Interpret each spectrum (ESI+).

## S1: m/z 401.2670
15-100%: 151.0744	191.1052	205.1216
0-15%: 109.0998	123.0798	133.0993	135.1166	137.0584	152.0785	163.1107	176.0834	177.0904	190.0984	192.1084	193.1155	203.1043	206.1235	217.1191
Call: Tentatively 11'-carboxy-gamma-tocotrienol, CC(=CCCC1(C)CCc2cc(O)c(C)c(C)c2O1)CCC=C(C)CCC(=O)O (C25H36O4, [M+H]+). Class: Prenol lipids. (p = 0.57). RT = 7.1 min.
Peak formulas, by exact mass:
- 205.1216 = C13H17O2+
- 191.1052 = C12H15O2+
- 177.0904 = C11H13O2+
- 151.0744 = C9H11O2+
- 135.1166 = C10H15+
- 123.0798 = C8H11O+
Ranked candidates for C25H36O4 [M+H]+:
- 11'-carboxy-gamma-tocotrienol, CC(=CCCC1(C)CCc2cc(O)c(C)c(C)c2O1)CCC=C(C)CCC(=O)O, p=0.57
- not listed, p=0.43

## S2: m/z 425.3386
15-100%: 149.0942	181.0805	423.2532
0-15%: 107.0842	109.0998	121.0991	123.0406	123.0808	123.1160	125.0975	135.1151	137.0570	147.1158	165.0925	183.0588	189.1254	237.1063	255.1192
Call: Best ion formula, uncertain: C29H45O2+. This scan alone may not settle the call. Much of the strong signal is not assigned to this ion. RT = 7.1 min

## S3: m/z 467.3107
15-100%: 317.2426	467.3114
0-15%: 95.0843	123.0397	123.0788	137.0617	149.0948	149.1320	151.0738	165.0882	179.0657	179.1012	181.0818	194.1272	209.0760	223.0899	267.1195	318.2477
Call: C28H44NaO4+; most likely C28H44O4 as [M+Na]+. No structure assigned. Class: Prenol lipids. Another ion of the same compound would help confirm this. (p = 0.80). RT = 7.2 min.
Peak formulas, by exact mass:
- 467.3114 = C28H44NaO4+ precursor
- 317.2426 = C19H34NaO2+
- 181.0818 = C8H14NaO3+
- 165.0882 = C8H14NaO2+
- 151.0738 = C9H11O2+
- 149.1320 = C11H17+
- 149.0948 = C10H13O+
- 123.0788 = C8H11O+
- 95.0843 = C7H11+

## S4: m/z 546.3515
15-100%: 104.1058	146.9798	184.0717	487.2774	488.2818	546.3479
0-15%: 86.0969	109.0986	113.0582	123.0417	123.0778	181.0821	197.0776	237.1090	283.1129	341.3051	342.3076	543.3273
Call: Tentatively the lipid LPC 18:0 (C26H54NO7P, [M+Na]+). (p = 0.55). RT = 7.3 min.
Peak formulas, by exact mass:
- 546.3479 = C26H54NNaO7P+ precursor
- 487.2774 = C23H45NaO7P+ (loss of C3H9N)
- 197.0776 = C8H14NaO4+
- 181.0821 = C8H14NaO3+
- 123.0778 = C6H12NaO+
- 123.0417 = C5H8NaO2+
- 104.1058 = C5H14NO+
- 86.0969 = C5H12N+

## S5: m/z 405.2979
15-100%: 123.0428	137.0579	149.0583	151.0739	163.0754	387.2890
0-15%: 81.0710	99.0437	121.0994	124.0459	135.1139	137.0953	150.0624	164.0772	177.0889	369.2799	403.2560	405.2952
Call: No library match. No confident formula. By mass alone: 137.0953 C9H13O+, 99.0437 C5H7O2+. RT = 7.3 min

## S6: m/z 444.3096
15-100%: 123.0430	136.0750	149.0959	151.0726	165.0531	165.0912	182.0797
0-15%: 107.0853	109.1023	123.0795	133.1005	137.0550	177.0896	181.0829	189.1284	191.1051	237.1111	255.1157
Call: Likely the lipid FA 18:2 amide of tyrosine (C27H41NO4, [M+H]+). (p = 0.76). RT = 7.3 min.
Peak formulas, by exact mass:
- 237.1111 = C13H17O4+
- 191.1051 = C12H15O2+
- 182.0797 = C9H12NO3+
- 177.0896 = C11H13O2+
- 165.0531 = C9H9O3+
- 149.0959 = C10H13O+
- 136.0750 = C8H10NO+
- 133.1005 = C10H13+
- 123.0795 = C8H11O+
- 123.0430 = C7H7O2+
- 107.0853 = C8H11+

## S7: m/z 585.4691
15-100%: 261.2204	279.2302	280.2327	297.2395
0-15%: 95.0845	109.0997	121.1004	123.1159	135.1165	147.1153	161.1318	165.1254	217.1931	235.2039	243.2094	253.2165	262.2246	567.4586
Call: Best ion formula, uncertain: C34H65O7+. RT = 7.4 min.
Peak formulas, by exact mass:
- 567.4586 = C34H63O6+ (loss of H2O)
- 297.2395 = C18H33O3+
- 279.2302 = C18H31O2+
- 261.2204 = C18H29O+
- 243.2094 = C18H27+
- 235.2039 = C16H27O+
- 217.1931 = C16H25+
- 161.1318 = C12H17+
- 147.1153 = C11H15+
- 135.1165 = C10H15+
- 123.1159 = C9H15+
- 121.1004 = C9H13+
- 109.0997 = C8H13+
- 95.0845 = C7H11+

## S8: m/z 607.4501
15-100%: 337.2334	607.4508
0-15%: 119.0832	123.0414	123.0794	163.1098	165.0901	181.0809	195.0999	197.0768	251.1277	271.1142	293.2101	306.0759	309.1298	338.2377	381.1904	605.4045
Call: Best ion formula, uncertain: C34H64NaO7+. This scan alone may not settle the call. (p = 0.74). RT = 7.4 min.
Peak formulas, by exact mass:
- 607.4508 = C34H64NaO7+ precursor
- 337.2334 = C18H34NaO4+
- 309.1298 = C14H22NaO6+
- 293.2101 = C18H29O3+
- 271.1142 = C11H20NaO6+
- 251.1277 = C14H19O4+
- 197.0768 = C8H14NaO4+
- 195.0999 = C11H15O3+
- 165.0901 = C10H13O2+
- 123.0794 = C8H11O+
- 123.0414 = C5H8NaO2+

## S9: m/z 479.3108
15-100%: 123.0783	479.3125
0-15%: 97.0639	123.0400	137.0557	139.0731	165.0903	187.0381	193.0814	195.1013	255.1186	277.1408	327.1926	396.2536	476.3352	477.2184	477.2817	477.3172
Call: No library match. No confident formula. RT = 7.6 min

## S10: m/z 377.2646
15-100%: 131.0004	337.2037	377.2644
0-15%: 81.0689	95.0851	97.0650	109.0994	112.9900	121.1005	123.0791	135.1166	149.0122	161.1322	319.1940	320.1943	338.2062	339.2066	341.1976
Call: The ion is C21H38NaO4+. Another ion of the same compound would help confirm this. RT = 7.6 min

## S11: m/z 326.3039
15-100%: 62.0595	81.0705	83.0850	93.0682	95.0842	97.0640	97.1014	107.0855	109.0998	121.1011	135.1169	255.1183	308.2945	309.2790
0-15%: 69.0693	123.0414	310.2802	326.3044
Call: Tentatively the lipid NAE 18:1 (C20H39NO2, [M+H]+). (p = 0.50). RT = 7.7 min.
Peak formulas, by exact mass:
- 326.3044 = C20H40NO2+ precursor
- 308.2945 = C20H38NO+ (loss of H2O)
- 135.1169 = C10H15+
- 121.1011 = C9H13+
- 109.0998 = C8H13+
- 107.0855 = C8H11+
- 97.1014 = C7H13+
- 97.0640 = C6H9O+
- 95.0842 = C7H11+
- 83.0850 = C6H11+
- 69.0693 = C5H9+
- 62.0595 = C2H8NO+

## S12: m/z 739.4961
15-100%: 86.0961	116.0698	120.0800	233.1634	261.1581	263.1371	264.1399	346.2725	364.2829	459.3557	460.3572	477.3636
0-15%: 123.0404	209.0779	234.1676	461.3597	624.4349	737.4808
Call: C42H67N4O7+; most likely C42H66N4O7 as [M+H]+. No structure assigned. This scan alone may not settle the call. (p = 0.87). RT = 7.8 min.
Peak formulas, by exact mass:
- 624.4349 = C37H58N3O5+
- 459.3557 = C28H47N2O3+
- 364.2829 = C22H38NO3+
- 346.2725 = C22H36NO2+
- 263.1371 = C14H19N2O3+
- 261.1581 = C15H21N2O2+
- 233.1634 = C14H21N2O+
- 123.0404 = C2H7N2O4+
- 120.0800 = C8H10N+
- 116.0698 = C5H10NO2+
- 86.0961 = C5H12N+

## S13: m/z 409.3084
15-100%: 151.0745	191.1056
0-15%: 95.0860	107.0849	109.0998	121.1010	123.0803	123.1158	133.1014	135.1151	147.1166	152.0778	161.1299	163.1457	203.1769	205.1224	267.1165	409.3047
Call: Best ion formula, uncertain: C28H41O2+. (p = 0.84). RT = 7.9 min.
Peak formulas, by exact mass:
- 409.3047 = C28H41O2+ precursor
- 191.1056 = C12H15O2+
- 151.0745 = C9H11O2+
- 147.1166 = C11H15+
- 133.1014 = C10H13+
- 123.1158 = C9H15+
- 123.0803 = C8H11O+
- 121.1010 = C9H13+
- 109.0998 = C8H13+
- 107.0849 = C8H11+
- 95.0860 = C7H11+

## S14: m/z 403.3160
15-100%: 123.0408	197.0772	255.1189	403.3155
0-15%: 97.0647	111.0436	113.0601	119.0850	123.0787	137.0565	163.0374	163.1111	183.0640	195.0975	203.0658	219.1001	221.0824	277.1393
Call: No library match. No confident formula. By mass alone: 163.1111 C11H15O+, 119.0850 C9H11+, 111.0436 C6H7O2+, 97.0647 C6H9O+. RT = 8.1 min

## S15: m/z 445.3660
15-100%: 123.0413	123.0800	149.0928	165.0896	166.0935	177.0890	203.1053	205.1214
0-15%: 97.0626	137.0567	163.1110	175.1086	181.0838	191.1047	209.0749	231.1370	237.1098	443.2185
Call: Best ion formula, uncertain: C29H49O3+. Class: Prenol lipids. (p = 0.85). RT = 8.2 min.
Peak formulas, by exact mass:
- 231.1370 = C15H19O2+
- 205.1214 = C13H17O2+
- 203.1053 = C13H15O2+
- 191.1047 = C12H15O2+
- 165.0896 = C10H13O2+
- 163.1110 = C11H15O+
- 123.0800 = C8H11O+

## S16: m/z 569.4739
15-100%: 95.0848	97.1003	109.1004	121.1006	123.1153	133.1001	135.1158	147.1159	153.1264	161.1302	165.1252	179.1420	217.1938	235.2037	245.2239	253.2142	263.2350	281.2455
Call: Best ion formula, uncertain: C34H65O6+. Another ion of the same compound would help confirm this. (p = 0.76). RT = 8.3 min.
Peak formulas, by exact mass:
- 281.2455 = C18H33O2+
- 263.2350 = C18H31O+
- 253.2142 = C16H29O2+
- 245.2239 = C18H29+
- 235.2037 = C16H27O+
- 217.1938 = C16H25+
- 179.1420 = C12H19O+
- 153.1264 = C10H17O+
- 147.1159 = C11H15+
- 135.1158 = C10H15+
- 133.1001 = C10H13+
- 123.1153 = C9H15+
- 121.1006 = C9H13+
- 109.1004 = C8H13+
- 97.1003 = C7H13+
- 95.0848 = C7H11+

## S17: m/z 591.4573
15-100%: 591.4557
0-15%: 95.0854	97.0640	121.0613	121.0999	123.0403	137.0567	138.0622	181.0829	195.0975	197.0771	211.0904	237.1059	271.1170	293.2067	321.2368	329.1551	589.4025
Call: Best ion formula, uncertain: C34H64NaO6+. (p = 0.79). RT = 8.3 min.
Peak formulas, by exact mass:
- 591.4557 = C34H64NaO6+ precursor
- 321.2368 = C18H34NaO3+
- 293.2067 = C16H30NaO3+
- 197.0771 = C8H14NaO4+
- 195.0975 = C9H16NaO3+
- 181.0829 = C8H14NaO3+
- 137.0567 = C6H10NaO2+
- 123.0403 = C5H8NaO2+
- 121.0999 = C9H13+
- 121.0613 = C6H10NaO+
- 97.0640 = C6H9O+
- 95.0854 = C7H11+
Ranked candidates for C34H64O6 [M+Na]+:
- 4,7-di(nonanoyloxy)heptyl nonanoate, CCCCCCCCC(=O)OCCCC(CCCOC(=O)CCCCCCCC)OC(=O)CCCCCCCC, p=0.15
- Takinolide dimer, CCCCCCCCCCCC1(CO)CCCC(=O)OC(CO)(CCCCCCCCCCC)CCCC(=O)O1, p=0.12
- not listed, p=0.73

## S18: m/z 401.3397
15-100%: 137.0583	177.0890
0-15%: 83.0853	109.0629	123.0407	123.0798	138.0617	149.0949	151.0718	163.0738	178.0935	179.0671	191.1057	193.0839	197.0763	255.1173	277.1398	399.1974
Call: Best ion formula, uncertain: C27H45O2+. This scan alone may not settle the call. (p = 0.84). RT = 8.3 min.
Peak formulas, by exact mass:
- 191.1057 = C12H15O2+
- 163.0738 = C10H11O2+
- 137.0583 = C8H9O2+

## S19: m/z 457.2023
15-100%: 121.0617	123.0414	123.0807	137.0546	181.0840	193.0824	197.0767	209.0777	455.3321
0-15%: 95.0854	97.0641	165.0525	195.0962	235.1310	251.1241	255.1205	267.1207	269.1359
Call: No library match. No confident formula. By mass alone: 95.0854 C7H11+. RT = 8.4 min

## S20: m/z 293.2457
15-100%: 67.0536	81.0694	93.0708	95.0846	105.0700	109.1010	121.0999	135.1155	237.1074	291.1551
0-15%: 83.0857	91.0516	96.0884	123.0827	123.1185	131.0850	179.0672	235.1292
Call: C19H33O2+; most likely C19H32O2 as [M+H]+. No structure assigned. Class: Fatty Acyls. (p = 0.88). RT = 8.6 min.
Peak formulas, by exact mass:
- 135.1155 = C10H15+
- 131.0850 = C10H11+
- 121.0999 = C9H13+
- 109.1010 = C8H13+
- 105.0700 = C8H9+
- 95.0846 = C7H11+
- 83.0857 = C6H11+
- 81.0694 = C6H9+
- 67.0536 = C5H7+

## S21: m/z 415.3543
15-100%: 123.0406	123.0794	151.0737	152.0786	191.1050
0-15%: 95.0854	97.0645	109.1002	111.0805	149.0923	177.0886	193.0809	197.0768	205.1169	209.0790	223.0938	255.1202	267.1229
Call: Best ion formula, uncertain: C28H47O2+. Class: Prenol lipids. This scan alone may not settle the call. (p = 0.81). RT = 8.6 min.
Peak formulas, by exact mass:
- 191.1050 = C12H15O2+
- 151.0737 = C9H11O2+
- 123.0794 = C8H11O+
- 111.0805 = C7H11O+
- 109.1002 = C8H13+
- 97.0645 = C6H9O+
- 95.0854 = C7H11+
Ranked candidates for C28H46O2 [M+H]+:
- CC(C)=CCCC(C)CCCC(C)CCCC1(C)CCc2cc(O)c(C)c(C)c2O1, p=0.20
- CC(C)=CCCC(C)CCCC(C)CCCC1(C)CCc2c(C)c(O)cc(C)c2O1, p=0.09
- not listed, p=0.71

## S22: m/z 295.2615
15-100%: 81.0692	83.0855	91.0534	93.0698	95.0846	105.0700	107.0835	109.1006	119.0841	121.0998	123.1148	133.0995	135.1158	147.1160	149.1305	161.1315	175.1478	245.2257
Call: C19H35O2+; most likely C19H34O2 as [M+H]+. No structure assigned. (p = 0.82). RT = 9.0 min.
Peak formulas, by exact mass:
- 245.2257 = C18H29+ (loss of CH6O2)
- 161.1315 = C12H17+
- 147.1160 = C11H15+
- 135.1158 = C10H15+
- 133.0995 = C10H13+
- 121.0998 = C9H13+
- 119.0841 = C9H11+
- 109.1006 = C8H13+
- 105.0700 = C8H9+
- 95.0846 = C7H11+
- 93.0698 = C7H9+
- 91.0534 = C7H7+
- 83.0855 = C6H11+
- 81.0692 = C6H9+

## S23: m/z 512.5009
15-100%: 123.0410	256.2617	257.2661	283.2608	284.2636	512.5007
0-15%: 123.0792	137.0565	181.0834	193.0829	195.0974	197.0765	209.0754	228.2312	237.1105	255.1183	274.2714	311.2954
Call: Best ion formula, uncertain: C32H66NO3+. This scan alone may not settle the call. (p = 0.78). RT = 9.0 min.
Peak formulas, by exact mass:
- 512.5007 = C32H66NO3+ precursor
- 283.2608 = C18H35O2+
- 274.2714 = C16H36NO2+
- 256.2617 = C16H34NO+
- 228.2312 = C14H30NO+
- 123.0792 = C8H11O+

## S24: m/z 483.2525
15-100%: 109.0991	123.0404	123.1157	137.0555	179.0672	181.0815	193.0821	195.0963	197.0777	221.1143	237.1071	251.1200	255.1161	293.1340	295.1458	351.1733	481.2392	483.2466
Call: Best ion formula, uncertain: C23H40NaO9+. This scan alone may not settle the call. (p = 0.68). RT = 9.3 min.
Peak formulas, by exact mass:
- 293.1340 = C14H22NaO5+
- 255.1161 = C20H15+
- 221.1143 = C11H18NaO3+
- 197.0777 = C8H14NaO4+
- 193.0821 = C9H14NaO3+
- 179.0672 = C8H12NaO3+
- 123.1157 = C9H15+
- 123.0404 = C5H8NaO2+

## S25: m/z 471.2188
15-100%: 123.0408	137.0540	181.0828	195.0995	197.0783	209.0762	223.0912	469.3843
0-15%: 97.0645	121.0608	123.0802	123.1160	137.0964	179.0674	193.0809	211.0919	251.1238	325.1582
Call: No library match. No confident formula. By mass alone: 123.1160 C9H15+, 123.0802 C8H11O+, 97.0645 C6H9O+. RT = 9.3 min

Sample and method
Organism or sample type: Mus musculus
Mass spectrometer: maXis
Preparation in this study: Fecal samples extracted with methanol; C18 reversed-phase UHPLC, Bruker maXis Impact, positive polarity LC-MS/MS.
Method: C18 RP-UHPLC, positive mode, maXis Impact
Extract: methanol
Material: feces
Dataset: SEED Mouse Fecal
Tags: mouse, fecal, SEED
